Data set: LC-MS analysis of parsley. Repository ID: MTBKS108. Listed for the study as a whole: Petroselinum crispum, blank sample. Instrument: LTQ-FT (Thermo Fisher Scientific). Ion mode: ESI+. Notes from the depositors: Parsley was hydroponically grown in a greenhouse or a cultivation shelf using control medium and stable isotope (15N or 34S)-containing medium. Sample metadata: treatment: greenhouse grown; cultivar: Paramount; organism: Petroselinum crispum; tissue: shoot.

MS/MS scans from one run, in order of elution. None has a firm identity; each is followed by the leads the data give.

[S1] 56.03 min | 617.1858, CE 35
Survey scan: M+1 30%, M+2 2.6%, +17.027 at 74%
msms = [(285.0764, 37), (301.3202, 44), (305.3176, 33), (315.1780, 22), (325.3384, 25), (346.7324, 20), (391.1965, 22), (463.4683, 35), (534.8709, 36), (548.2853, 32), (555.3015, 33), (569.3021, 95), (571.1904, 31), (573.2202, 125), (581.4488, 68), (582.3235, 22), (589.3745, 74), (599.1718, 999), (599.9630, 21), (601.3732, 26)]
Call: Tentative formulas, best first: C28H34NaO14+ (score 0.13, explains 31%).

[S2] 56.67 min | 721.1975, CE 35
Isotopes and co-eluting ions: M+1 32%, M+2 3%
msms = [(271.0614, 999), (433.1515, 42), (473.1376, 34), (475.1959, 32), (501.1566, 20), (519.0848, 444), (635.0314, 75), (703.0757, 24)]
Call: Tentative formulas, best first: C25H43N2O18P2+ (score 0.27, explains 86%).

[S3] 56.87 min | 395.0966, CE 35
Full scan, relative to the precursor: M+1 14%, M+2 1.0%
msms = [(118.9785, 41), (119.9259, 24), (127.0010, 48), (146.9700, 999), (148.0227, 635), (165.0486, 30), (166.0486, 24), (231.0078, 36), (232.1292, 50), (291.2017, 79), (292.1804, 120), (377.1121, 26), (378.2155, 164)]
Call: Tentative formulas, best first: C12H20N4O9P+ (score 0.22, explains 59%).

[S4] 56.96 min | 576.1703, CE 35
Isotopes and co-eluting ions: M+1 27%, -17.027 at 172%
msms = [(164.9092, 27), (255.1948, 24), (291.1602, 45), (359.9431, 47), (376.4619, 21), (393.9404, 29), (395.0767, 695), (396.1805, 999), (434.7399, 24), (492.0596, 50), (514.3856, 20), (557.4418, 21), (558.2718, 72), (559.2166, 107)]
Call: Tentative formulas, best first: C27H30NO13+ (score 0.53, explains 44%). The first would be C27H26O13 as [M+NH4]+. Under C27H30NO13+: fragment formulas: 396.1805 C23H26NO5+, 395.0767 C21H15O8+, 291.1602 C17H23O4+.

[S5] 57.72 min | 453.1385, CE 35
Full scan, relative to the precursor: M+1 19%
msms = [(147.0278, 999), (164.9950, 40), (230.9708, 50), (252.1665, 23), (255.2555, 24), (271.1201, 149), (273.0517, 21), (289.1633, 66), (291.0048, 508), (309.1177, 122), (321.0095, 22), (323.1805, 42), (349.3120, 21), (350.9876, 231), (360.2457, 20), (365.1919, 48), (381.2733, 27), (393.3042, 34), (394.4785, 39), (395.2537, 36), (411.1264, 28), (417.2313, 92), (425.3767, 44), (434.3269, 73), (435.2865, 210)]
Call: Tentative formulas, best first: C15H26N4O10P+ (score 0.08, explains 52%).

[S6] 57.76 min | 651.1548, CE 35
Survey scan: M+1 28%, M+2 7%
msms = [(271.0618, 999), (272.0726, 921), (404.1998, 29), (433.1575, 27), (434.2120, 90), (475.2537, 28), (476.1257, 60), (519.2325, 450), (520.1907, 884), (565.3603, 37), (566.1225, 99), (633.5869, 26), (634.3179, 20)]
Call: Ion formula C29H31O17+; adduct and structure open. This scan alone may not settle the call.

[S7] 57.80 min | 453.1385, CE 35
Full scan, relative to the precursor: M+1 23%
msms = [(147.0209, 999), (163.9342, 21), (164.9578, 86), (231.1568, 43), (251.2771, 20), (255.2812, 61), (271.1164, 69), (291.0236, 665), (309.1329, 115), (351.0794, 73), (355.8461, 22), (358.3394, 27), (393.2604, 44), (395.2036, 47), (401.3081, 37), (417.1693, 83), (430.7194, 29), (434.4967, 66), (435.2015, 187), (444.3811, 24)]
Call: Tentative formulas, best first: C15H26N4O10P+ (score 0.13, explains 53%).

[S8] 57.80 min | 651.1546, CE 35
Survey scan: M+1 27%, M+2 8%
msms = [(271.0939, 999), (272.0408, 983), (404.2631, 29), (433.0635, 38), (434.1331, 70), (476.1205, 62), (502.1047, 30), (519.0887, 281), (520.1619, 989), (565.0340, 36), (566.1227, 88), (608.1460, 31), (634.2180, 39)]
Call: Ion formula C29H31O17+; adduct and structure open. This scan alone may not settle the call.
